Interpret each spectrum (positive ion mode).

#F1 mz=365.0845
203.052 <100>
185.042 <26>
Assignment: Likely Caffeic acid hexoside, O=C(C=Cc1ccc(O)c(O)c1)OC1OC(CO)C(O)C(O)C1O or a close isomer (C15H18O9, [M+Na]+). CE 27.5.
Assigned peaks: 185.042 C6H10NaO5+ (loss of C9H8O4); 203.052 C6H12NaO6+ (loss of C9H6O3)
Candidates for C15H18O9 [M+Na]+, with the chance of each: Caffeic acid hexoside, O=C(C=Cc1ccc(O)c(O)c1)OC1OC(CO)C(O)C(O)C1O, p=17%; O=CC(OC(=O)C=Cc1ccc(O)c(O)c1)C(O)C(O)C(O)CO, p=4%; not listed, p=79%

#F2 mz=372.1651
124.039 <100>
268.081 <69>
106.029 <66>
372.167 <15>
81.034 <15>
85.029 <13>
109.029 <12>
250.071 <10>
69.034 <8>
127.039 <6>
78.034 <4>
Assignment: Ion formula probably C17H26NO8+. CE 27.5.
Assigned peaks: 69.034 C4H5O+; 78.034 C5H4N+; 81.034 C5H5O+; 85.029 C4H5O2+; 106.029 C6H4NO+; 109.029 C6H5O2+; 124.039 C6H6NO2+; 127.039 C6H7O3+; 268.081 C12H14NO6+ (loss of C5H12O2); 372.167 C17H26NO8+ precursor

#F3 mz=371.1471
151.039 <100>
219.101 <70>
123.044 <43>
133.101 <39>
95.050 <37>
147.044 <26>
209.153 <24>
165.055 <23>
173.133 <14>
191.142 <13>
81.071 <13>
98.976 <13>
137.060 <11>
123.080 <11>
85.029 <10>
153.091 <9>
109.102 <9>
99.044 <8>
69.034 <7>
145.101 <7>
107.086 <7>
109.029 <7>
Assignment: Low-mass fragments fit 173.133 C13H17+, 153.091 C9H13O2+, 145.101 C11H13+, 137.060 C8H9O2+, 133.101 C10H13+, 123.080 C8H11O+, 123.044 C7H7O2+, 109.029 C6H5O2+, 107.086 C8H11+, 99.044 C5H7O2+, 95.050 C6H7O+. No formula scored well. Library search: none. CE 27.5.

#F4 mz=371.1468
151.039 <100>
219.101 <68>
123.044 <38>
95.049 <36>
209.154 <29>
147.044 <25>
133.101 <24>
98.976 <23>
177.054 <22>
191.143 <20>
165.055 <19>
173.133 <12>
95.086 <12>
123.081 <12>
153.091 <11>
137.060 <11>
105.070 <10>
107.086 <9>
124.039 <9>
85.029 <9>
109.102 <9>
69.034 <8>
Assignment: Tentative formulas, best first: C14H28O9P+, score 0.52; C19H24NaO6+, score 0.16. The first would be C14H27O9P as [M+H]+. Assuming C14H28O9P+: fragment formulas: 219.101 C13H15O3+, 209.154 C13H21O2+, 191.143 C13H19O+, 177.054 C10H9O3+, 173.133 C13H17+, 165.055 C9H9O3+, 153.091 C9H13O2+, 151.039 C8H7O3+, 147.044 C9H7O2+, 137.060 C8H9O2+, 133.101 C10H13+, 123.081 C8H11O+, 123.044 C7H7O2+, 109.102 C8H13+, 107.086 C8H11+, 105.070 C8H9+, 95.086 C7H11+, 95.049 C6H7O+, 85.029 C4H5O2+, 69.034 C4H5O+. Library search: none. CE 27.5.

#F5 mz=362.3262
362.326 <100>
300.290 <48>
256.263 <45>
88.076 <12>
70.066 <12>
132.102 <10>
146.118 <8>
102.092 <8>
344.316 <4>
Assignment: Tentatively CCCCCCCCCCCCN(CCOCCO)CCOCCO or a related isomer (C20H43NO4, [M+H]+). Class: Organonitrogen compounds. CE 27.5.
Assigned peaks: 70.066 C4H8N+; 88.076 C4H10NO+; 102.092 C5H12NO+; 132.102 C6H14NO2+; 146.118 C7H16NO2+; 256.263 C16H34NO+ (loss of C4H10O3); 300.290 C18H38NO2+ (loss of C2H6O2); 344.316 C20H42NO3+ (loss of H2O); 362.326 C20H44NO4+ precursor
Candidates for C20H43NO4 [M+H]+, with the chance of each: CCCCCCCCCCCCN(CCOCCO)CCOCCO, p=56%; not listed, p=44%

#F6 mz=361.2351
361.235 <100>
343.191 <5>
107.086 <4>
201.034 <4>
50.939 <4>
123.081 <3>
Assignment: Ion formula probably C20H34NaO4+. CE 27.5.

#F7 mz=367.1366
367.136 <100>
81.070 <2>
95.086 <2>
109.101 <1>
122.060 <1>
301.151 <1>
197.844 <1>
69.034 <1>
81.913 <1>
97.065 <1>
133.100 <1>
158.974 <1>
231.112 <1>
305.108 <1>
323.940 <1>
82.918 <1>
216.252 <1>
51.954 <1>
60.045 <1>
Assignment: Ion formula probably C16H24NaO8+. CE 27.5.

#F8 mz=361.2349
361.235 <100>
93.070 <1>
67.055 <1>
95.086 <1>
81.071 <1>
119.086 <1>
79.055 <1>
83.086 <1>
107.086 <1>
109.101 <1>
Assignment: Likely formula C20H34O4 ([M+Na]+, ion C20H34NaO4+). CE 27.5.
Assigned peaks: 67.055 C5H7+; 79.055 C6H7+; 81.071 C6H9+; 83.086 C6H11+; 93.070 C7H9+; 95.086 C7H11+; 107.086 C8H11+; 109.101 C8H13+; 119.086 C9H11+; 361.235 C20H34NaO4+ precursor
Candidates for C20H34O4 [M+Na]+, with the chance of each: aphidicolin, CC1(CO)C(O)CCC2(C)C1CCC1CC3CC12CCC3(O)CO, p=30%; not listed, p=70%

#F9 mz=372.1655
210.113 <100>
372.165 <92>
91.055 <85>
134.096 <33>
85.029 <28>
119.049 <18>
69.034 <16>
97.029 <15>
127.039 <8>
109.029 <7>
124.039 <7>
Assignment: Likely formula C17H25NO8 ([M+H]+, ion C17H26NO8+). CE 27.5.
Assigned peaks: 69.034 C4H5O+; 85.029 C4H5O2+; 91.055 C7H7+; 97.029 C5H5O2+; 109.029 C6H5O2+; 119.049 C8H7O+; 124.039 C6H6NO2+; 127.039 C6H7O3+; 134.096 C9H12N+; 210.113 C11H16NO3+ (loss of C6H10O5); 372.165 C17H26NO8+ precursor
Candidates, with the chance of each: CC(=O)OC1OC(CO)C(O)C(OCc2ccccc2)C1OC(C)=O as [M+NH4]+, p=17%; O=C(NCCCOC1OC(CO)C(O)C(O)C1O)OCc1ccccc1 as [M+H]+, p=4%; not listed, p=79%

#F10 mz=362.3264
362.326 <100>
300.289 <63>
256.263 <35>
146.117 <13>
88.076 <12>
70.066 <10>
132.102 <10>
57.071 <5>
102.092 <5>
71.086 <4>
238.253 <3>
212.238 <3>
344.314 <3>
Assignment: Tentatively CCCCCCCCCCCCN(CCOCCO)CCOCCO or a related isomer (C20H43NO4, [M+H]+). Class: Organonitrogen compounds. CE 27.5.
Assigned peaks: 57.071 C4H9+; 70.066 C4H8N+; 71.086 C5H11+; 88.076 C4H10NO+; 102.092 C5H12NO+; 132.102 C6H14NO2+; 146.117 C7H16NO2+; 212.238 C14H30N+ (loss of C6H14O4); 256.263 C16H34NO+ (loss of C4H10O3); 300.289 C18H38NO2+ (loss of C2H6O2); 362.326 C20H44NO4+ precursor
Candidates for C20H43NO4 [M+H]+, with the chance of each: CCCCCCCCCCCCN(CCOCCO)CCOCCO, p=56%; not listed, p=44%

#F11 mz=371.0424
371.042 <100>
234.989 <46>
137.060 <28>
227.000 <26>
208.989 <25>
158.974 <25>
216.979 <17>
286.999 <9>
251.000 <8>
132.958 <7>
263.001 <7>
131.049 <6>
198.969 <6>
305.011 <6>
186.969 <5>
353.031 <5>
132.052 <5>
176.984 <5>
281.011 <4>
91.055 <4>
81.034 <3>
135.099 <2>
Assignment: Probably not a sample metabolite as such: iron adduct ion, FeC14H19O8+. CE 27.5.

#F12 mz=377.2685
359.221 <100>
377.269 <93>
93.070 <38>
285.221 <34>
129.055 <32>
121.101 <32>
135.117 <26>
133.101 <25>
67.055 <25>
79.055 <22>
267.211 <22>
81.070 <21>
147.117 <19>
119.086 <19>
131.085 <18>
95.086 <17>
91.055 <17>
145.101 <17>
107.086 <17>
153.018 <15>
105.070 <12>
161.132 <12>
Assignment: Ion formula probably C23H37O4+. CE 27.5.
Assigned peaks: 67.055 C5H7+; 79.055 C6H7+; 81.070 C6H9+; 91.055 C7H7+; 93.070 C7H9+; 95.086 C7H11+; 105.070 C8H9+; 107.086 C8H11+; 119.086 C9H11+; 121.101 C9H13+; 129.055 C6H9O3+; 131.085 C10H11+; 133.101 C10H13+; 135.117 C10H15+; 145.101 C11H13+; 147.117 C11H15+; 153.018 C7H5O4+; 161.132 C12H17+; 267.211 C20H27+ (loss of C3H10O4); 285.221 C20H29O+ (loss of C3H8O3); 377.269 C23H37O4+ precursor

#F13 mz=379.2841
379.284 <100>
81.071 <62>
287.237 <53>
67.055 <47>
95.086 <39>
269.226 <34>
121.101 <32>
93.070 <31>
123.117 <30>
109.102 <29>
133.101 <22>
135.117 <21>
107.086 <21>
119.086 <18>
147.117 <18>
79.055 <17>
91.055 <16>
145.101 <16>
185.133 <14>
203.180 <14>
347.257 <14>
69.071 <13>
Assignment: Tentatively the lipid MG 20:4 (C23H38O4, [M+H]+). CE 27.5.
Assigned peaks: 67.055 C5H7+; 69.071 C5H9+; 79.055 C6H7+; 81.071 C6H9+; 91.055 C7H7+; 93.070 C7H9+; 95.086 C7H11+; 107.086 C8H11+; 109.102 C8H13+; 119.086 C9H11+; 121.101 C9H13+; 123.117 C9H15+; 133.101 C10H13+; 135.117 C10H15+; 145.101 C11H13+; 147.117 C11H15+; 185.133 C14H17+ (loss of C9H22O4); 203.180 C15H23+ (loss of C8H16O4); 269.226 C20H29+ (loss of C3H10O4); 287.237 C20H31O+ (loss of C3H8O3); 379.284 C23H39O4+ precursor

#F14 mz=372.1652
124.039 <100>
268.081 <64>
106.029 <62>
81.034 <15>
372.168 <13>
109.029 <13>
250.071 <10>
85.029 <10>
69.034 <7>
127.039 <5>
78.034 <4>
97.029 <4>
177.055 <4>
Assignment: Ion formula probably C17H26NO8+. CE 27.5.
Assigned peaks: 69.034 C4H5O+; 78.034 C5H4N+; 81.034 C5H5O+; 85.029 C4H5O2+; 97.029 C5H5O2+; 106.029 C6H4NO+; 109.029 C6H5O2+; 124.039 C6H6NO2+; 127.039 C6H7O3+; 177.055 C10H9O3+ (loss of C7H17NO5); 268.081 C12H14NO6+ (loss of C5H12O2); 372.168 C17H26NO8+ precursor

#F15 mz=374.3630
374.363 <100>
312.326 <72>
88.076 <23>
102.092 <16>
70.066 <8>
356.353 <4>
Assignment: Tentatively 2-[hexadecyl-[2-(2-hydroxyethoxy)ethyl]amino]ethanol, CCCCCCCCCCCCCCCCN(CCO)CCOCCO or a related isomer (C22H47NO3, [M+H]+). CE 27.5.
Assigned peaks: 70.066 C4H8N+; 88.076 C4H10NO+; 102.092 C5H12NO+; 312.326 C20H42NO+ (loss of C2H6O2); 356.353 C22H46NO2+ (loss of H2O); 374.363 C22H48NO3+ precursor
Candidates for C22H47NO3 [M+H]+, with the chance of each: 2-[hexadecyl-[2-(2-hydroxyethoxy)ethyl]amino]ethanol, CCCCCCCCCCCCCCCCN(CCO)CCOCCO, p=61%; not listed, p=39%

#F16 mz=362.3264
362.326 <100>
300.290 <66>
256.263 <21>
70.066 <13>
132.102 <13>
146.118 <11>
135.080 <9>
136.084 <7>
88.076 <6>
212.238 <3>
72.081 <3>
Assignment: Tentatively CCCCCCCCCCCCN(CCOCCO)CCOCCO or a related isomer (C20H43NO4, [M+H]+). Class: Organonitrogen compounds. CE 27.5.
Assigned peaks: 70.066 C4H8N+; 72.081 C4H10N+; 88.076 C4H10NO+; 132.102 C6H14NO2+; 135.080 C9H11O+; 146.118 C7H16NO2+; 212.238 C14H30N+ (loss of C6H14O4); 256.263 C16H34NO+ (loss of C4H10O3); 300.290 C18H38NO2+ (loss of C2H6O2); 362.326 C20H44NO4+ precursor
Candidates for C20H43NO4 [M+H]+, with the chance of each: CCCCCCCCCCCCN(CCOCCO)CCOCCO, p=54%; not listed, p=46%

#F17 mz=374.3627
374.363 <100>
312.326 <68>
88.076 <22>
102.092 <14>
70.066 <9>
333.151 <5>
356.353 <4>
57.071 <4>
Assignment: Tentatively 2-[hexadecyl-[2-(2-hydroxyethoxy)ethyl]amino]ethanol, CCCCCCCCCCCCCCCCN(CCO)CCOCCO or a related isomer (C22H47NO3, [M+H]+). CE 27.5.
Assigned peaks: 57.071 C4H9+; 70.066 C4H8N+; 88.076 C4H10NO+; 102.092 C5H12NO+; 312.326 C20H42NO+ (loss of C2H6O2); 356.353 C22H46NO2+ (loss of H2O); 374.363 C22H48NO3+ precursor
Candidates for C22H47NO3 [M+H]+, with the chance of each: 2-[hexadecyl-[2-(2-hydroxyethoxy)ethyl]amino]ethanol, CCCCCCCCCCCCCCCCN(CCO)CCOCCO, p=61%; not listed, p=39%

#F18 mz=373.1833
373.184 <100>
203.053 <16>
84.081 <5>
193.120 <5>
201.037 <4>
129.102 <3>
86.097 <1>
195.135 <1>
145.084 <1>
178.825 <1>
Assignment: Losses from the precursor: C6H12O6 to 193.120. Low-mass fragments fit 129.102 C6H13N2O+, 84.081 C5H10N+. No formula scored well. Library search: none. CE 27.5.

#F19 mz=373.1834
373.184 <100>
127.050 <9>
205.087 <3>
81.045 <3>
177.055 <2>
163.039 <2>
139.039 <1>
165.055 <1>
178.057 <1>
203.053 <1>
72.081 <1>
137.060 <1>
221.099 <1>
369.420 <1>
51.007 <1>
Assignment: Low-mass fragments fit 139.039 C7H7O3+, 137.060 C8H9O2+, 127.050 C5H7N2O2+, 81.045 C4H5N2+. No formula scored well. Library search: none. CE 27.5.

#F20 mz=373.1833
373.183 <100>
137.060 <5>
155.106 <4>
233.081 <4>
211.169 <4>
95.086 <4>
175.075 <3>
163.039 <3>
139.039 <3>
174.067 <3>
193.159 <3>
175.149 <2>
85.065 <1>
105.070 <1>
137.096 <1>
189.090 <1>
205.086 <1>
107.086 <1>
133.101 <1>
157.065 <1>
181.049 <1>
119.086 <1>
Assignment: Low-mass fragments fit 155.106 C9H15O2+, 139.039 C7H7O3+, 137.096 C9H13O+, 133.101 C10H13+, 119.086 C9H11+, 107.086 C8H11+, 105.070 C8H9+, 95.086 C7H11+, 85.065 C5H9O+. Tentative formulas, best first: C16H30NaO8+, score 0.12. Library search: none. CE 27.5.

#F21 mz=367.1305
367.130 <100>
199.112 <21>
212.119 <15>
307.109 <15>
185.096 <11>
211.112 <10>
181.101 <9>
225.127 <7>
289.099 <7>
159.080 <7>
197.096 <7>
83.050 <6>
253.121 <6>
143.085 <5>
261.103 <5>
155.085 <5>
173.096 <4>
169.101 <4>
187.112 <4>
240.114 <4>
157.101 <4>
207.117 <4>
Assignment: Losses from the precursor: C2H4O2 to 307.109. Low-mass fragments fit 157.101 C12H13+, 155.085 C12H11+, 143.085 C11H11+. No formula scored well. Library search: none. CE 27.5.

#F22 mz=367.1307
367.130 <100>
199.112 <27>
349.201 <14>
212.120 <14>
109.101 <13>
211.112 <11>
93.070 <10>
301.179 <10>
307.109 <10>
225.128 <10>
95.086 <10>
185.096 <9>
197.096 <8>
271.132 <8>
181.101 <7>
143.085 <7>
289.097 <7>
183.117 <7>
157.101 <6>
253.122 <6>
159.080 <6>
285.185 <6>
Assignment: Losses from the precursor: C2H4O2 to 307.109. Low-mass fragments fit 157.101 C12H13+, 143.085 C11H11+, 109.101 C8H13+, 95.086 C7H11+, 93.070 C7H9+. No formula scored well. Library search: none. CE 27.5.

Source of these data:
Study organism: Taxus wallichiana var. chinensis
Acquired on: Q Exactive
Data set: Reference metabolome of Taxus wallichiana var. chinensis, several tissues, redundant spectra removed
